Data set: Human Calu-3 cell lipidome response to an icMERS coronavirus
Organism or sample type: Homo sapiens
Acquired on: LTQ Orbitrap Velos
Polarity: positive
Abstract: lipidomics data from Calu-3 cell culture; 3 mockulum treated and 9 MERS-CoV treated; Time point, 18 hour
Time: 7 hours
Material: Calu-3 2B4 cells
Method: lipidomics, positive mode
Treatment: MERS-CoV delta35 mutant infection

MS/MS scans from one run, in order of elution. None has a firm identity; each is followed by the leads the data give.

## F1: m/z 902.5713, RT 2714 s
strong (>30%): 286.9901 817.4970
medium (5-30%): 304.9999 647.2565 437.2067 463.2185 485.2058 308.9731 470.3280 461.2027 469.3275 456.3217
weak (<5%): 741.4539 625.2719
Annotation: Best ion formula, uncertain: C47H85NO13P+. Another ion of the same compound would help confirm this.
Peaks: 469.3275 C23H50O7P+; 470.3280 C29H44NO4+; 741.4539 C36H70O13P+

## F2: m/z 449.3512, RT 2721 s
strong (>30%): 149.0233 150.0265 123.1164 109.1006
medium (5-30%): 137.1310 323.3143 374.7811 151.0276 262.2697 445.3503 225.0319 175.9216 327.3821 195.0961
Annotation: By mass alone: 123.1164 C9H15+, 109.1006 C8H13+. No confident formula. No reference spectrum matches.

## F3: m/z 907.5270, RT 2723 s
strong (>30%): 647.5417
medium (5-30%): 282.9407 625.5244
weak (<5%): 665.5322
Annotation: Ion C47H81NaO13P+, likely [M+Na]+ of C47H81O13P; structure open. Class: Glycerophospholipids. A better scan would help confirm this.
Peaks: 647.5417 C44H71O3+

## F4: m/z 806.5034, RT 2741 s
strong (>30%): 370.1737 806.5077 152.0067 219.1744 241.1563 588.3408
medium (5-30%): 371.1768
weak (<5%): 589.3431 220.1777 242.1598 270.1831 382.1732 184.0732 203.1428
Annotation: [M+Na]+ of C48H69N3O6; a weak lead is CC(C)Cc1cc(Cn2c(=O)n(Cc3cc(CC(C)C)c(O)c(C(C)(C)C)c3)c(=O)n(Cc3cc(CC(C)C)c(O)c(C(C)(C)C)c3)c2=O)cc(C(C)(C)C)c1O or something close to it. Class: Benzene and substituted derivatives.
Peaks: 152.0067 C3H3N3NaO3+; 219.1744 C15H23O+; 241.1563 C15H22NaO+; 370.1737 C18H25N3NaO4+; 806.5077 C48H69N3NaO6+ precursor
Possible structures for C48H69N3O6 [M+Na]+ (probability): 0.30 Irganox 3114, CC(C)(C)c1cc(Cn2c(=O)n(Cc3cc(C(C)(C)C)c(O)c(C(C)(C)C)c3)c(=O)n(Cc3cc(C(C)(C)C)c(O)c(C(C)(C)C)c3)c2=O)cc(C(C)(C)C)c1O; 0.03 CC(C)Cc1cc(Cn2c(=O)n(Cc3cc(CC(C)C)c(O)c(C(C)(C)C)c3)c(=O)n(Cc3cc(CC(C)C)c(O)c(C(C)(C)C)c3)c2=O)cc(C(C)(C)C)c1O; 0.67 other

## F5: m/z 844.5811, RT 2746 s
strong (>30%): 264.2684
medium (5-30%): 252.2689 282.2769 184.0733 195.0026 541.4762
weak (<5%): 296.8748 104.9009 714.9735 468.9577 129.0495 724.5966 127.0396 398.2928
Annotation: A weak lead: PE 44:8, C49H82NO8P, [M+H]+. A better scan would help confirm this.
Peaks: 184.0733 C5H15NO4P+; 252.2689 C17H34N+; 264.2684 C18H34N+

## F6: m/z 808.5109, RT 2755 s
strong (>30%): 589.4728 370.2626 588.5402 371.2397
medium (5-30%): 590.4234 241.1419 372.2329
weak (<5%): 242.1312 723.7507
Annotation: Tentatively Irganox 3114, CC(C)(C)c1cc(Cn2c(=O)n(Cc3cc(C(C)(C)C)c(O)c(C(C)(C)C)c3)c(=O)n(Cc3cc(C(C)(C)C)c(O)c(C(C)(C)C)c3)c2=O)cc(C(C)(C)C)c1O (C48H69N3O6, [M+Na]+). Class: Benzene and substituted derivatives. The selected precursor is its M+2 isotope peak.

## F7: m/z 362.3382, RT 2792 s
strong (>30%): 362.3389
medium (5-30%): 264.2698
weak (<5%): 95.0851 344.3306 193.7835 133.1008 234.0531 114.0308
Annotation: By mass alone: 133.1008 C10H13+, 95.0851 C7H11+. No confident formula. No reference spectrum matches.

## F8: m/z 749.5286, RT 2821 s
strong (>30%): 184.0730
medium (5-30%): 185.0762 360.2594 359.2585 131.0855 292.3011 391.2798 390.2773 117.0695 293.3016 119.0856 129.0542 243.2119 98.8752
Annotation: By mass alone: 131.0855 C10H11+, 119.0856 C9H11+, 117.0695 C9H9+. No confident formula. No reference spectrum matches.

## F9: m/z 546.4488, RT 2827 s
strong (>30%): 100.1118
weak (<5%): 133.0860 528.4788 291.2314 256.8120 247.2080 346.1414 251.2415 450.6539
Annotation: Best ion formula, uncertain: C34H60NO4+.
Peaks: 100.1118 C6H14N+

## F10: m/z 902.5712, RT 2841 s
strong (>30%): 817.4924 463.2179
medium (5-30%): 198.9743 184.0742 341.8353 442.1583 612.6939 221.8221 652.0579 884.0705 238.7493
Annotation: Best ion formula, uncertain: C47H85NO13P+.

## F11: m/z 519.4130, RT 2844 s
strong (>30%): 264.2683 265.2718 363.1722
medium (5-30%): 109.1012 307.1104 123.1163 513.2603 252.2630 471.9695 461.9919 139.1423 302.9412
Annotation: Best ion formula, uncertain: C31H55N2O4+. A better scan would help confirm this.

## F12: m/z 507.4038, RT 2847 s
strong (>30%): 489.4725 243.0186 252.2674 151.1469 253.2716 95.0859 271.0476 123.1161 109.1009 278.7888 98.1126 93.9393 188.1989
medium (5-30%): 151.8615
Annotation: By mass alone: 109.1009 C8H13+, 95.0859 C7H11+. No confident formula. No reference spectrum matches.

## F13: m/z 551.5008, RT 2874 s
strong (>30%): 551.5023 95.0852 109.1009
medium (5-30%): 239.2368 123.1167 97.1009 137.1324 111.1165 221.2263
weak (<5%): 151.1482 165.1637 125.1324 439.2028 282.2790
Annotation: Ion formula C35H67O4+; adduct and structure open.
Peaks: 95.0852 C7H11+; 97.1009 C7H13+; 109.1009 C8H13+; 111.1165 C8H15+; 123.1167 C9H15+; 125.1324 C9H17+; 137.1324 C10H17+; 151.1482 C11H19+; 165.1637 C12H21+; 221.2263 C16H29+; 239.2368 C16H31O+; 551.5023 C35H67O4+ precursor

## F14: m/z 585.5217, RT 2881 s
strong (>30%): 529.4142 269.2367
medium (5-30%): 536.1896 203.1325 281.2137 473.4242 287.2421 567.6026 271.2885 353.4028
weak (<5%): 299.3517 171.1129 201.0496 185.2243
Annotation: Best ion formula, uncertain: C39H69O3+. A better scan would help confirm this. Some main peaks are unassigned, so the spectrum may be mixed.

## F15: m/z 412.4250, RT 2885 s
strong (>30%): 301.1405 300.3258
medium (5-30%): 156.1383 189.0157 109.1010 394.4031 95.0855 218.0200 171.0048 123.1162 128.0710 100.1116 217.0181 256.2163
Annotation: By mass alone: 156.1383 C9H18NO+, 128.0710 C6H10NO2+, 123.1162 C9H15+, 109.1010 C8H13+, 100.1116 C6H14N+, 95.0855 C7H11+. No confident formula. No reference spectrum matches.

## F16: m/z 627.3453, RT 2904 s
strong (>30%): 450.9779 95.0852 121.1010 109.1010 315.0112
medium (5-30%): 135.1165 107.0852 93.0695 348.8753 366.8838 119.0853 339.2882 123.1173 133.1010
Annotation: By mass alone: 135.1165 C10H15+, 133.1010 C10H13+, 123.1173 C9H15+, 121.1010 C9H13+, 119.0853 C9H11+, 109.1010 C8H13+, 107.0852 C8H11+, 95.0852 C7H11+, 93.0695 C7H9+. No confident formula. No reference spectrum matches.

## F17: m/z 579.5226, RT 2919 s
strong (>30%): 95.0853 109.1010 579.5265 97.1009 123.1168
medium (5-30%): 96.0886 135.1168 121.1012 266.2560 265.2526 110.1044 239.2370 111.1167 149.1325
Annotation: By mass alone: 149.1325 C11H17+, 135.1168 C10H15+, 123.1168 C9H15+, 121.1012 C9H13+, 111.1167 C8H15+, 109.1010 C8H13+, 97.1009 C7H13+, 95.0853 C7H11+. Candidate ion formulas, none certain: C39H67N2O+ (score 0.11, explains 67%). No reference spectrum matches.

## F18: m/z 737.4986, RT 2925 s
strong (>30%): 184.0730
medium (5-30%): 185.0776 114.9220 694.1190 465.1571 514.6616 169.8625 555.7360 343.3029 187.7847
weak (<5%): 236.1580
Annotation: Best ion formula, uncertain: C44H70N2O5P+. Another ion of the same compound would help confirm this.
Peaks: 184.0730 C5H15NO4P+

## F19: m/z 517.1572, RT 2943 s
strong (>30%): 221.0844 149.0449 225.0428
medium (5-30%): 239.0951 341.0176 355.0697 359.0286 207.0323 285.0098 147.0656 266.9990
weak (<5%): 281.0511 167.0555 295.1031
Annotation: Reads as siloxane background ion.

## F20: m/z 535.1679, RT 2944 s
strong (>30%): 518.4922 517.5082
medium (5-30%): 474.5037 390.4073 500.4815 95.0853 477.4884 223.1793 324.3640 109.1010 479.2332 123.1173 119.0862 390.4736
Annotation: By mass alone: 123.1173 C9H15+, 119.0862 C9H11+, 109.1010 C8H13+, 95.0853 C7H11+. No confident formula. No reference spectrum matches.

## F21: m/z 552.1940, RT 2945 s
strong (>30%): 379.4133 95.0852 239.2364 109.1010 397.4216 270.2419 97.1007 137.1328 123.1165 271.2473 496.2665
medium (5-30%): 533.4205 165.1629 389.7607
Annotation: By mass alone: 137.1328 C10H17+, 123.1165 C9H15+, 109.1010 C8H13+, 97.1007 C7H13+, 95.0852 C7H11+. No confident formula. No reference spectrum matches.

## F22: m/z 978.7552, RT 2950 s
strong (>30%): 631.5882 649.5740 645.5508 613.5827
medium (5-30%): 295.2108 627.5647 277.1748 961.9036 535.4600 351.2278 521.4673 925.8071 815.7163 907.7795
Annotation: Best ion formula, uncertain: C57H104NO11+. Class: Glycerolipids. A better scan would help confirm this.
Peaks: 295.2108 C14H31O6+; 631.5882 C38H79O6+; 649.5740 C41H77O5+; 815.7163 C55H93NO3+•

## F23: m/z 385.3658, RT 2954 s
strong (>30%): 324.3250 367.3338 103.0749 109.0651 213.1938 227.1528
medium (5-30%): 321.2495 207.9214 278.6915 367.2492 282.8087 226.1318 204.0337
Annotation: Best ion formula, uncertain: C24H49O3+. Another ion of the same compound would help confirm this.

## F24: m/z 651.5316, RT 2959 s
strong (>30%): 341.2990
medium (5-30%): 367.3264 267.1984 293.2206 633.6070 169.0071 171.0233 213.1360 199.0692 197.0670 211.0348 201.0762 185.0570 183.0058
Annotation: Ion formula C43H71O4+; adduct and structure open. A better scan would help confirm this. Some main peaks are unassigned, so the spectrum may be mixed.

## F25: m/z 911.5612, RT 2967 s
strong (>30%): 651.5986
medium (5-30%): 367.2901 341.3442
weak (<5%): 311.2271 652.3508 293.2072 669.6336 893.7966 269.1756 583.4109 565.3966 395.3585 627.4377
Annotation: Ion C49H84O13P+, likely [M+H]+ of C49H83O13P; structure open. Class: Glycerophospholipids. A better scan would help confirm this.

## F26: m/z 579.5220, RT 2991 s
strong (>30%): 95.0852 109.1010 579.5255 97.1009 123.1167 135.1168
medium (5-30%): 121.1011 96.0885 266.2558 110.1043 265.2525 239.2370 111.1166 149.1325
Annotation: By mass alone: 149.1325 C11H17+, 135.1168 C10H15+, 123.1167 C9H15+, 121.1011 C9H13+, 111.1166 C8H15+, 109.1010 C8H13+, 97.1009 C7H13+, 95.0852 C7H11+. Candidate ion formulas, none certain: C39H67N2O+ (score 0.33, explains 64%). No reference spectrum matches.

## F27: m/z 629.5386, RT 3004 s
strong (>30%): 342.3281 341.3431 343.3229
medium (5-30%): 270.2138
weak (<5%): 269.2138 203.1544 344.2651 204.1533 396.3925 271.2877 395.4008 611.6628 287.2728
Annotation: Ion formula C41H71O4+; adduct and structure open. The selected precursor is its M+2 isotope peak.

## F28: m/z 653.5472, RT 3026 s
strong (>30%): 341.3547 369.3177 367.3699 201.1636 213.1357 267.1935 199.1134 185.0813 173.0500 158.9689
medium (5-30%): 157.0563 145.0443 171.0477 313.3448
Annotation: Ion formula C43H73O4+; adduct and structure open. A better scan would help confirm this. Some main peaks are unassigned, so the spectrum may be mixed.

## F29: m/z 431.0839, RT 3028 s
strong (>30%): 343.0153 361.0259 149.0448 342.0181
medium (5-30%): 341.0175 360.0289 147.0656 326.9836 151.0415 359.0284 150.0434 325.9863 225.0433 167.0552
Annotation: Reads as metal adduct ion.
